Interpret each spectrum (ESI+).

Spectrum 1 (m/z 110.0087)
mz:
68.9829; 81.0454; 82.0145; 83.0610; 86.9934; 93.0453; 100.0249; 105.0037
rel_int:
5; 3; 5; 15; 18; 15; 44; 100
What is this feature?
Reads as magnesium adduct ion (MgC3H4NO2+). Estimated probability 0.97. Retention 0.3 min.

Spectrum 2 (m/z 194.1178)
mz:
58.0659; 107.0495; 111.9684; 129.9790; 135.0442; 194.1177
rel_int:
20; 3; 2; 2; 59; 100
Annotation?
[M]+ of C11H16NO2; best candidate, uncertain: (4-carboxyphenyl)methyl-trimethylazanium, C[N+](C)(C)Cc1ccc(C(=O)O)cc1. Estimated probability 0.58. Retention 1.8 min.
Chance of each structure for C11H16NO2 [M]+: (4-carboxyphenyl)methyl-trimethylazanium, C[N+](C)(C)Cc1ccc(C(=O)O)cc1 0.58 | (3-carboxyphenyl)methyl-trimethylazanium, C[N+](C)(C)Cc1cccc(C(=O)O)c1 0.06 | none of these 0.36
Fragment ions: 194.1177 = C11H16NO2+ precursor | 135.0442 = C8H7O2+ loss of C3H9N | 107.0495 = C7H7O+ loss of C4H9NO | 58.0659 = C3H8N+

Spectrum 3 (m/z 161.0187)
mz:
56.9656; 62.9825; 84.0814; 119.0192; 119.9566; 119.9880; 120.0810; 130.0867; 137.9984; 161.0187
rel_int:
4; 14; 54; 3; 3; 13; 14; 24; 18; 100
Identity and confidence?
No confident match or formula. Retention 0.5 min.

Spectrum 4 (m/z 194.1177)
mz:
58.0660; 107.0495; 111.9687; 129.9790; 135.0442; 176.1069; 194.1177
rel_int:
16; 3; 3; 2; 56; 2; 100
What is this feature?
[M]+ of C11H16NO2; best candidate, uncertain: (4-carboxyphenyl)methyl-trimethylazanium, C[N+](C)(C)Cc1ccc(C(=O)O)cc1. Estimated probability 0.58. Retention 1.1 min.
Chance of each structure for C11H16NO2 [M]+: (4-carboxyphenyl)methyl-trimethylazanium, C[N+](C)(C)Cc1ccc(C(=O)O)cc1 0.58 | (3-carboxyphenyl)methyl-trimethylazanium, C[N+](C)(C)Cc1cccc(C(=O)O)c1 0.06 | none of these 0.36
Fragment ions: 194.1177 = C11H16NO2+ precursor | 135.0442 = C8H7O2+ loss of C3H9N | 107.0495 = C7H7O+ loss of C4H9NO | 58.0660 = C3H8N+

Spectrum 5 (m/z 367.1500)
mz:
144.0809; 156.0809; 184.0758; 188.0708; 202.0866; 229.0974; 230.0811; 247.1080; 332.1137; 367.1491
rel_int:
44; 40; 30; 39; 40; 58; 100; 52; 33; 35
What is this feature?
Losses from the precursor: H2O + NH3 to 332.1137. Small ions: 156.0809 C11H10N+, 144.0809 C10H10N+. Retention 0.5 min.

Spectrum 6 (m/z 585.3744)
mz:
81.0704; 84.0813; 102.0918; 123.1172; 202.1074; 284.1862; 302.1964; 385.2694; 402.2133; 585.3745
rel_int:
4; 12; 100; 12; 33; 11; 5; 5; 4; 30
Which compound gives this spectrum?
Tentative composition C30H53N2O9+. Estimated probability 0.69. Retention 2.4 min.
Chance of each structure for C30H52N2O9 [M+H]+: CC1(C)CC(OC(=O)CCC(=O)OC2CC(C)(C)N(CCOC(=O)CCC(=O)O)C(C)(C)C2)CC(C)(C)N1CCO (in silico) 0.10 | none of these 0.90
Fragment ions: 585.3745 = C30H53N2O9+ precursor | 302.1964 = C15H28NO5+ | 284.1862 = C15H26NO4+ | 202.1074 = C9H16NO4+ | 123.1172 = C9H15+ | 102.0918 = C5H12NO+ | 84.0813 = C5H10N+

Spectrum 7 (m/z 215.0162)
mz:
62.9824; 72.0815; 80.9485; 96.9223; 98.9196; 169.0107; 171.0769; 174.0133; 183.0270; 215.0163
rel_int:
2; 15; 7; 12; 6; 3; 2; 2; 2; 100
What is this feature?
The ion is C6H8NaO7+. Retention 0.4 min.

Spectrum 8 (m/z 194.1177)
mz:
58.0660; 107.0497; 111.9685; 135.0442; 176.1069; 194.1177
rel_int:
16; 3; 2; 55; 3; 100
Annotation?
[M]+ of C11H16NO2; best candidate, uncertain: (4-carboxyphenyl)methyl-trimethylazanium, C[N+](C)(C)Cc1ccc(C(=O)O)cc1. Estimated probability 0.58. Retention 0.8 min.
Chance of each structure for C11H16NO2 [M]+: (4-carboxyphenyl)methyl-trimethylazanium, C[N+](C)(C)Cc1ccc(C(=O)O)cc1 0.58 | (3-carboxyphenyl)methyl-trimethylazanium, C[N+](C)(C)Cc1cccc(C(=O)O)c1 0.06 | none of these 0.36
Fragment ions: 194.1177 = C11H16NO2+ precursor | 176.1069 = C11H14NO+ loss of H2O | 135.0442 = C8H7O2+ loss of C3H9N | 107.0497 = C7H7O+ loss of C4H9NO | 58.0660 = C3H8N+

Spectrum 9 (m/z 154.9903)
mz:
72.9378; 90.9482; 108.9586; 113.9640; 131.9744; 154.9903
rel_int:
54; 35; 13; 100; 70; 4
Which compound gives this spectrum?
Reads as inorganic or metal-containing ion. Estimated probability 0.80. Retention 1.3 min.

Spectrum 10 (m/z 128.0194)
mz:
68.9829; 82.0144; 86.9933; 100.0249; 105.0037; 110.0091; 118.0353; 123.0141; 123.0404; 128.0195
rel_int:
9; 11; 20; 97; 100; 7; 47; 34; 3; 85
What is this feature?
Reads as magnesium adduct ion (MgC3H6NO3+). Estimated probability 0.73. Retention 0.2 min.

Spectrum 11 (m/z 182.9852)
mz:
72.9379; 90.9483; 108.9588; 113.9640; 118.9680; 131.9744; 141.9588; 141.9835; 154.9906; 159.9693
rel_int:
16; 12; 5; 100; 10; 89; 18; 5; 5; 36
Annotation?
Reads as inorganic or metal-containing ion. Estimated probability 0.80. Retention 0.1 min.

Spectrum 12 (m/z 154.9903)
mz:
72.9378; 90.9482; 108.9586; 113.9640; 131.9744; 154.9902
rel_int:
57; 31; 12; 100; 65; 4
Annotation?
Reads as inorganic or metal-containing ion. Estimated probability 0.80. Retention 2.3 min.

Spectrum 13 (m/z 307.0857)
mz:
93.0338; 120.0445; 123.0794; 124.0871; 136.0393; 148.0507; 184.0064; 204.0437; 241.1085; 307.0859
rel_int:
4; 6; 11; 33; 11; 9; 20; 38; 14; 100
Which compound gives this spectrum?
[M+H]+ of C13H14N4O3S, probably Cc1cc(C)nc(NS(=O)(=O)c2ccc(NC=O)cc2)n1. Likely class: Benzene and substituted derivatives. Estimated probability 0.73. Retention 2.3 min.
Chance of each structure for C13H14N4O3S [M+H]+: Cc1cc(C)nc(NS(=O)(=O)c2ccc(NC=O)cc2)n1 0.73 | none of these 0.27
Fragment ions: 307.0859 = C13H15N4O3S+ precursor | 241.1085 = C13H13N4O+ loss of H2O2S | 184.0064 = C7H6NO3S+ (piece *S(=O)(=O)c1ccc(NC=O)cc1) | 148.0507 = C7H6N3O+ | 136.0393 = C7H6NO2+ | 124.0871 = C6H10N3+ (piece *Nc1nc(C)cc(C)n1) | 123.0794 = C6H9N3+• | 120.0445 = C7H6NO+ (piece *c1ccc(NC=O)cc1) | 93.0338 = C6H5O+

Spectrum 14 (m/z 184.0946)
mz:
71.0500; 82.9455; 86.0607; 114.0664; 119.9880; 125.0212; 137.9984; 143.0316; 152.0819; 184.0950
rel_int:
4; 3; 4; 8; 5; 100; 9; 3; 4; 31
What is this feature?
[M+Na]+ of C7H15NO3; best candidate, uncertain: Carnitine, C[N+](C)(C)CC(O)CC(=O)O. Estimated probability 0.63. Retention 0.3 min.
Chance of each structure for C7H16NO3 [M+Na]+: Carnitine, C[N+](C)(C)CC(O)CC(=O)O 0.63 | none of these 0.37
Fragment ions: 184.0950 = C7H15NNaO3+ precursor | 125.0212 = C4H6NaO3+ loss of C3H9N

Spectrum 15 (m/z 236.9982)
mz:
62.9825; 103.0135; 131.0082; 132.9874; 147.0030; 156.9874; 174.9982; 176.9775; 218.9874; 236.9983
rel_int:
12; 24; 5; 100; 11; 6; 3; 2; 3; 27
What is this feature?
Candidate ion formulas, none certain: C7H10O5PS+ (score 0.37, explains 65%); C8H10ClO4S+ (score 0.13, explains 58%). Retention 0.4 min.

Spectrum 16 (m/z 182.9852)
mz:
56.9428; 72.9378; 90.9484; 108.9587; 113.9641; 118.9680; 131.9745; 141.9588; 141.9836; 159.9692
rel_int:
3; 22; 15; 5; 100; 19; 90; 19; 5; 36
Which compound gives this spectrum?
Reads as inorganic or metal-containing ion. Estimated probability 0.80. Retention 1.0 min.

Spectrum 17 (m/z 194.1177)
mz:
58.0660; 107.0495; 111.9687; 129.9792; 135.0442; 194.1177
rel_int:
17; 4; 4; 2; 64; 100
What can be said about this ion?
[M]+ of C11H16NO2; best candidate, uncertain: (4-carboxyphenyl)methyl-trimethylazanium, C[N+](C)(C)Cc1ccc(C(=O)O)cc1. Estimated probability 0.58. Retention 2.1 min.
Chance of each structure for C11H16NO2 [M]+: (4-carboxyphenyl)methyl-trimethylazanium, C[N+](C)(C)Cc1ccc(C(=O)O)cc1 0.58 | (3-carboxyphenyl)methyl-trimethylazanium, C[N+](C)(C)Cc1cccc(C(=O)O)c1 0.06 | none of these 0.36
Fragment ions: 194.1177 = C11H16NO2+ precursor | 135.0442 = C8H7O2+ loss of C3H9N | 107.0495 = C7H7O+ loss of C4H9NO | 58.0660 = C3H8N+

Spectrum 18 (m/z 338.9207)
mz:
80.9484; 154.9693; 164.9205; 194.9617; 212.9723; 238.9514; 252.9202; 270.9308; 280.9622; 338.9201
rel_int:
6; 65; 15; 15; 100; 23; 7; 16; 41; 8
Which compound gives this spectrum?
Reads as inorganic or metal-containing ion. Estimated probability 0.80. Retention 0.4 min.

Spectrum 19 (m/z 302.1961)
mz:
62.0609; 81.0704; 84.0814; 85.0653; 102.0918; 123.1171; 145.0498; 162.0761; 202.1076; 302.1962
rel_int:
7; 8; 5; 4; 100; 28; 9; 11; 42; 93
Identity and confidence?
Tentatively CC1(C)CC(OC(=O)CCC(=O)O)CC(C)(C)N1CCO or a related isomer (C15H27NO5, [M+H]+). Estimated probability 0.51. Retention 0.5 min.
Chance of each structure for C15H27NO5 [M+H]+: CC1(C)CC(O)CC(C)(C)N1CCOC(=O)CCC(=O)O 0.30 | CC1(C)CC(OC(=O)CCC(=O)O)CC(C)(C)N1CCO 0.30 | none of these 0.40
Fragment ions: 302.1962 = C15H28NO5+ precursor | 202.1076 = C9H16NO4+ | 162.0761 = C6H12NO4+ | 145.0498 = C6H9O4+ | 123.1171 = C9H15+ | 102.0918 = C5H12NO+ | 84.0814 = C5H10N+ | 81.0704 = C6H9+ | 62.0609 = C2H8NO+

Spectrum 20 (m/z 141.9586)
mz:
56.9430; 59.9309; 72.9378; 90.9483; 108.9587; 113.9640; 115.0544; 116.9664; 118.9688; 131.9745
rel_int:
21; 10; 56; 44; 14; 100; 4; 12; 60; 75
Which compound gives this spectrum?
Reads as inorganic or metal-containing ion. Estimated probability 0.80. Retention 0.9 min.

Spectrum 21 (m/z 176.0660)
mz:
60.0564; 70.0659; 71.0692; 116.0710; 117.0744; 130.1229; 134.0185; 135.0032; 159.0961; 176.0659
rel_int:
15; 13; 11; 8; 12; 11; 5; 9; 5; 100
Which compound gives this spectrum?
Losses from the precursor: C3H6 to 134.0185. Retention 0.4 min.

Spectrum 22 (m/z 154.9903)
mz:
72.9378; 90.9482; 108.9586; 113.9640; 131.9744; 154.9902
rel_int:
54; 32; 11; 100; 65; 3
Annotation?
Reads as inorganic or metal-containing ion. Estimated probability 0.80. Retention 0.1 min.

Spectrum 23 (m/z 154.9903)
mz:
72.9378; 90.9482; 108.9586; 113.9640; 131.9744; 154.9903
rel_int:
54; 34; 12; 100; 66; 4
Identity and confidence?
Reads as inorganic or metal-containing ion. Estimated probability 0.80. Retention 1.6 min.

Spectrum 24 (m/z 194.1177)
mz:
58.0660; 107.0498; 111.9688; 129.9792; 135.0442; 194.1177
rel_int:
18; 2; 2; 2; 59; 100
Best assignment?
[M]+ of C11H16NO2; best candidate, uncertain: (4-carboxyphenyl)methyl-trimethylazanium, C[N+](C)(C)Cc1ccc(C(=O)O)cc1. Estimated probability 0.58. Retention 0.1 min.
Chance of each structure for C11H16NO2 [M]+: (4-carboxyphenyl)methyl-trimethylazanium, C[N+](C)(C)Cc1ccc(C(=O)O)cc1 0.58 | (3-carboxyphenyl)methyl-trimethylazanium, C[N+](C)(C)Cc1cccc(C(=O)O)c1 0.06 | none of these 0.36
Fragment ions: 194.1177 = C11H16NO2+ precursor | 135.0442 = C8H7O2+ loss of C3H9N | 107.0498 = C7H7O+ loss of C4H9NO | 58.0660 = C3H8N+

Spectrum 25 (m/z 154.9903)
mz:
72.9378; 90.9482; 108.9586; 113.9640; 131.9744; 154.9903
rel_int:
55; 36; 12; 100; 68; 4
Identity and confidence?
Reads as inorganic or metal-containing ion. Estimated probability 0.80. Retention 1.9 min.

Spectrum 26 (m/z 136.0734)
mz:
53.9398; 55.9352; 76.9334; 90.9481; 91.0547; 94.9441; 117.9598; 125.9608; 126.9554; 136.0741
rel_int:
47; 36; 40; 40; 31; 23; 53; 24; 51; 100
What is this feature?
Reads as inorganic or metal-containing ion. Estimated probability 0.80. Retention 0.9 min.

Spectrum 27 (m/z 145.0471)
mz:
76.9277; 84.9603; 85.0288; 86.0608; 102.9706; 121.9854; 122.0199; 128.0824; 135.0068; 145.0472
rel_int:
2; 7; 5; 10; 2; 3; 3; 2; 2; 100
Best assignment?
No confident match or formula. Retention 0.3 min.

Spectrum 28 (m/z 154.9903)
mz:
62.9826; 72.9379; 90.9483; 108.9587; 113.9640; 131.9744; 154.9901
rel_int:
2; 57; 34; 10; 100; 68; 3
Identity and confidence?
Reads as inorganic or metal-containing ion. Estimated probability 0.80. Retention 0.5 min.

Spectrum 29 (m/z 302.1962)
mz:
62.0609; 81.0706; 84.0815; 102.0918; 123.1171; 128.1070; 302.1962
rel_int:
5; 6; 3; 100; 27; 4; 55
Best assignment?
[M+H]+ of C15H27NO5; best candidate, uncertain: CC1(C)CC(OC(=O)CCC(=O)O)CC(C)(C)N1CCO. Estimated probability 0.65. Retention 0.8 min.
Chance of each structure for C15H27NO5 [M+H]+: CC1(C)CC(OC(=O)CCC(=O)O)CC(C)(C)N1CCO 0.65 | CC1(C)CC(O)CC(C)(C)N1CCOC(=O)CCC(=O)O 0.05 | CCON1C(C)(C)CC(OC(=O)CCC(=O)O)CC1(C)C 0.04 | CC(O)N1C(C)(C)CC(OC(=O)CCC(=O)O)CC1(C)C 0.03 | none of these 0.23
Fragment ions: 302.1962 = C15H28NO5+ precursor | 123.1171 = C9H15+ | 102.0918 = C5H12NO+ | 81.0706 = C6H9+ | 62.0609 = C2H8NO+

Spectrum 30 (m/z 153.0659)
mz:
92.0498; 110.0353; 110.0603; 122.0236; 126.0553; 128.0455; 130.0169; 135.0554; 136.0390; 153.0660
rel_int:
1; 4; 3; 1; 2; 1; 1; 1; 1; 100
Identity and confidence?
The ion is C7H9N2O2+. Likely class: Pyridines and derivatives. Estimated probability 1.00. Retention 0.4 min.
Fragment ions: 153.0660 = C7H9N2O2+ precursor | 136.0390 = C7H6NO2+ loss of NH3 | 135.0554 = C7H7N2O+ loss of H2O | 126.0553 = C6H8NO2+ loss of HCN | 122.0236 = C6H4NO2+ loss of CH5N | 110.0603 = C6H8NO+ loss of HNCO | 92.0498 = C6H6N+ loss of CH3NO2

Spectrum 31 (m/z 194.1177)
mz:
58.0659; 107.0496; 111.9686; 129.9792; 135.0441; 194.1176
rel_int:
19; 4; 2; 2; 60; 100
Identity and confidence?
[M]+ of C11H16NO2; best candidate, uncertain: (4-carboxyphenyl)methyl-trimethylazanium, C[N+](C)(C)Cc1ccc(C(=O)O)cc1. Estimated probability 0.58. Retention 1.5 min.
Chance of each structure for C11H16NO2 [M]+: (4-carboxyphenyl)methyl-trimethylazanium, C[N+](C)(C)Cc1ccc(C(=O)O)cc1 0.58 | (3-carboxyphenyl)methyl-trimethylazanium, C[N+](C)(C)Cc1cccc(C(=O)O)c1 0.06 | none of these 0.36
Fragment ions: 194.1176 = C11H16NO2+ precursor | 135.0441 = C8H7O2+ loss of C3H9N | 107.0496 = C7H7O+ loss of C4H9NO | 58.0659 = C3H8N+

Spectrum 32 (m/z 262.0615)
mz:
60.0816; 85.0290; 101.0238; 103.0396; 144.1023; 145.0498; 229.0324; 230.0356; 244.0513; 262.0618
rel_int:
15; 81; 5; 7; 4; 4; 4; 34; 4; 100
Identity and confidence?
Ion C8H14NaO8+, likely [M+Na]+ of C8H14O8; structure open. The selected precursor is its M+1 isotope peak. Estimated probability 0.87. Retention 0.4 min.

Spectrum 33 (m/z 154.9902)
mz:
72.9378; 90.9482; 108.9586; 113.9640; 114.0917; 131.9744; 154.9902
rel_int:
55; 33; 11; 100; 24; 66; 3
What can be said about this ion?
Reads as inorganic or metal-containing ion. Estimated probability 0.80. Retention 0.9 min.

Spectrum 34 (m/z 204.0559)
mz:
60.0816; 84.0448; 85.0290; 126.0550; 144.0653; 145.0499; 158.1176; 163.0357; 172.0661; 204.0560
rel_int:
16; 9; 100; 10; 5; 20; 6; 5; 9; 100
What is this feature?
Small ions: 126.0550 C6H8NO2+, 85.0290 C4H5O2+, 84.0448 C4H6NO+. Often a marker: 85.0290 (the acylcarnitine marker); isomers are possible. Retention 0.5 min.

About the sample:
Source: Homo sapiens
Instrument: Q Exactive
Extract: methanol-water (4:1)
Clinical group: Alzheimer's disease or chronic illness
Method: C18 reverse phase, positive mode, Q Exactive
Material: cerebrospinal fluid
Study: Metabolomic analysis of Alzheimers Disease
MassIVE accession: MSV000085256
